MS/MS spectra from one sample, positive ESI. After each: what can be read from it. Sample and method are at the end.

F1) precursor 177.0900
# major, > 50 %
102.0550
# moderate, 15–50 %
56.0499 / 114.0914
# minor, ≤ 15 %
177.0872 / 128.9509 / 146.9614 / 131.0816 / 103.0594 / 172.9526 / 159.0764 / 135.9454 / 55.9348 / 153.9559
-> Low-mass fragments fit 56.0499 C3H6N+. RT = 0.5 min

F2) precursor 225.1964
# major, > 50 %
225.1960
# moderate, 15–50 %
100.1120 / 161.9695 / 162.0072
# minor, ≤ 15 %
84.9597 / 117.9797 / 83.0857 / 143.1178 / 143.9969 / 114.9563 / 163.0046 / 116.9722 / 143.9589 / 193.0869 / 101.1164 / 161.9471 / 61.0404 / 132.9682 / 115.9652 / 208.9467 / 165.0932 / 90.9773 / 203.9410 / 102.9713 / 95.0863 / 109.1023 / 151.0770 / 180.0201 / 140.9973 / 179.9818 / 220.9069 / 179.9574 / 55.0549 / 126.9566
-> Likely Dicyclohexylurea, O=C(NC1CCCCC1)NC1CCCCC1 (C13H24N2O, [M+H]+). RT = 4.1 min

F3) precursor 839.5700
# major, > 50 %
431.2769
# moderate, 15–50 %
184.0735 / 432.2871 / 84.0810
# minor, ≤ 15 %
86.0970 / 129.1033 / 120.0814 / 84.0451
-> Low-mass fragments fit 120.0814 C8H10N+, 86.0970 C5H12N+, 84.0810 C5H10N+, 84.0451 C4H6NO+. Commonly read as 84.0810 (lysine or pipecolate immonium), though other structures fit. RT = 4.3 min

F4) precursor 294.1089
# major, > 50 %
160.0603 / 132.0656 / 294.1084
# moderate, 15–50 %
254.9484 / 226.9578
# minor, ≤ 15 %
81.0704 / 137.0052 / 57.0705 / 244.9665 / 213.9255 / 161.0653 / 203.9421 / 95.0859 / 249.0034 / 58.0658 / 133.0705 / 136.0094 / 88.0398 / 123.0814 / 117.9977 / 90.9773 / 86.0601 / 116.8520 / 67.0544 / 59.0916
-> Low-mass fragments fit 132.0656 C5H10NO3+, 123.0814 C8H11O+, 95.0859 C7H11+, 88.0398 C3H6NO2+, 86.0601 C4H8NO+, 81.0704 C6H9+, 58.0658 C3H8N+, 57.0705 C4H9+. RT = 4.2 min

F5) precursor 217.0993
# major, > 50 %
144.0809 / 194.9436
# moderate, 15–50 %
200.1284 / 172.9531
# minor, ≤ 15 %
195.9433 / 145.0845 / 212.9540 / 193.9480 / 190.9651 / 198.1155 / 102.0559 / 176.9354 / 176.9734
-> Low-mass fragments fit 144.0809 C10H10N+. RT = 1.3 min

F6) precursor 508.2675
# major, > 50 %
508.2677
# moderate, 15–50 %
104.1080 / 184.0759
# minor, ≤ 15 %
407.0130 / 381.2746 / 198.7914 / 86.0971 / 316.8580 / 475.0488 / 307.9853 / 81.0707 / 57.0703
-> Candidate ion formulas, none certain: C23H43NO9P+, score 0.20. Low-mass fragments fit 104.1080 C5H14NO+, 86.0971 C5H12N+, 81.0707 C6H9+, 57.0703 C4H9+. Commonly read as 104.1080 (choline), though other structures fit. RT = 4.5 min

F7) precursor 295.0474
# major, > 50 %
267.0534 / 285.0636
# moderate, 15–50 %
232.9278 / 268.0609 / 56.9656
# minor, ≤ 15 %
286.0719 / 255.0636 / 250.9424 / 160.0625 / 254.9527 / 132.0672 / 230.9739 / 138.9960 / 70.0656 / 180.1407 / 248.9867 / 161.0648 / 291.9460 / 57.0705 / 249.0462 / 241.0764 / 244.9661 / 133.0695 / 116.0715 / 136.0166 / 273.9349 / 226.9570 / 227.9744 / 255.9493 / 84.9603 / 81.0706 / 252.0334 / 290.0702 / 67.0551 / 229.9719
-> Losses from the precursor: CO to 267.0534. Low-mass fragments fit 70.0656 C4H8N+. RT = 3.2 min

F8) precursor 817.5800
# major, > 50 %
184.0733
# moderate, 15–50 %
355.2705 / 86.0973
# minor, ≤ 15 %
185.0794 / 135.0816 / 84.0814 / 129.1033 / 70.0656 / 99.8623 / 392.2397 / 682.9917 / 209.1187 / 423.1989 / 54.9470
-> Low-mass fragments fit 86.0973 C5H12N+, 84.0814 C5H10N+, 70.0656 C4H8N+. RT = 4.3 min

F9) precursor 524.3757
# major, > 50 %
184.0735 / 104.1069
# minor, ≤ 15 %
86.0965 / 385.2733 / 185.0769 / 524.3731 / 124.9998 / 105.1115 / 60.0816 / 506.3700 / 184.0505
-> Low-mass fragments fit 104.1069 C5H14NO+, 86.0965 C5H12N+. Commonly read as 104.1069 (choline), though other structures fit. RT = 4.9 min

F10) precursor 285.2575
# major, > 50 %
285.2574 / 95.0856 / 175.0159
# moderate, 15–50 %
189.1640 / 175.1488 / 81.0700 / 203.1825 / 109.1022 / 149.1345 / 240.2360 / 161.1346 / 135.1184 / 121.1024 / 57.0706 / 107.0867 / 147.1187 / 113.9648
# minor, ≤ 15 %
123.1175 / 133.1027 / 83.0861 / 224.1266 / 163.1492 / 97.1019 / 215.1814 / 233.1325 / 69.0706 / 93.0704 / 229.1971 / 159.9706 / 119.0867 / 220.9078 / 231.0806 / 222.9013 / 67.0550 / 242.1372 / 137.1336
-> Ion formula C21H33+; adduct and structure open. A better scan would help confirm this. RT = 4.2 min

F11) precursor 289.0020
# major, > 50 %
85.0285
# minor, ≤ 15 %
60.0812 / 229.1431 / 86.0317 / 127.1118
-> Low-mass fragments fit 85.0285 C4H5O2+, 60.0812 C3H10N+. Commonly read as 85.0285 (the acylcarnitine marker), though other structures fit. RT = 3.1 min

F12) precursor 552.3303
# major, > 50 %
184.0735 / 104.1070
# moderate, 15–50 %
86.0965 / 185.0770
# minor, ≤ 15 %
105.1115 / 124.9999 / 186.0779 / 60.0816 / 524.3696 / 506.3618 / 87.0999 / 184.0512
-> A weak lead: LPC 18:2;O2, C26H50NO9P, [M+H]+. RT = 5.4 min.
Peak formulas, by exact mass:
60.0816 = C3H10N+
86.0965 = C5H12N+
104.1070 = C5H14NO+
124.9999 = C2H6O4P+
184.0735 = C5H15NO4P+

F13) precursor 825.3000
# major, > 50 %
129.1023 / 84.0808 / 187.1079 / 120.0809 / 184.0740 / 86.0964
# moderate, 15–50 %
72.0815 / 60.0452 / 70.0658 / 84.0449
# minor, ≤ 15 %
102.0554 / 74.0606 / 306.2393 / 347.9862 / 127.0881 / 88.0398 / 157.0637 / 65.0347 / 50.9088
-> Low-mass fragments fit 120.0809 C8H10N+, 102.0554 C4H8NO2+, 88.0398 C3H6NO2+, 86.0964 C5H12N+, 84.0808 C5H10N+, 84.0449 C4H6NO+, 74.0606 C3H8NO+, 72.0815 C4H10N+, 70.0658 C4H8N+, 60.0452 C2H6NO+. Commonly read as 120.0809 (phenylalanine immonium), 84.0808 (lysine or pipecolate immonium), 84.0449 (glutamate or glutamine fragment), though other structures fit. RT = 4.1 min

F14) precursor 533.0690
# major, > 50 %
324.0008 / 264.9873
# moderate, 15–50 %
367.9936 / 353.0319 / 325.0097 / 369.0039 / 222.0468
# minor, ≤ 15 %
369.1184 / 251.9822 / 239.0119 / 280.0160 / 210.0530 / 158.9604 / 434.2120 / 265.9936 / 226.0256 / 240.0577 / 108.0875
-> Candidate ion formulas, none certain: C23H21N2O9S2+, score 0.11. RT = 0.5 min

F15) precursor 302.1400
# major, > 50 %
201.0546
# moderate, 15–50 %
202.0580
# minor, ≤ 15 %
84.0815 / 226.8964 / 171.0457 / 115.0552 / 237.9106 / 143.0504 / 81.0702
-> Best ion formula, uncertain: C17H20NO4+. RT = 3.9 min.
Ranked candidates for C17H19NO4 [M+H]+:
O=C(C=CC=Cc1ccc2c(c1)OCO2)N1CCCC(O)C1, p=0.30
other, p=0.70
Peak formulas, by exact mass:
84.0815 = C5H10N+
115.0552 = C9H7+
201.0546 = C12H9O3+

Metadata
Sample origin: Homo sapiens
MS platform: Q Exactive
Preparation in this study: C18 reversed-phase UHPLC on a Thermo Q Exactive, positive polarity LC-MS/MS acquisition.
Material: blood plasma
Method: C18 RP-UHPLC, positive mode, Q Exactive
Data set: ONR HumanStudy
Keywords: Sleep
Accession: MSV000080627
